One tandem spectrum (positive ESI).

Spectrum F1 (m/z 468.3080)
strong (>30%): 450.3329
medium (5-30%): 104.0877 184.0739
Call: Composition C22H47NO7P+; not identified further. This scan alone may not settle the call. Much of the strong signal is not assigned to this ion. RT = 6.2 min

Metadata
Organism or sample type: Homo sapiens
Mass spectrometer: LTQ Velos ETD
Clinical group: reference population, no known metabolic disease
Method: LC-MS/MS lipidomics positive mode
Material: blood plasma
Study: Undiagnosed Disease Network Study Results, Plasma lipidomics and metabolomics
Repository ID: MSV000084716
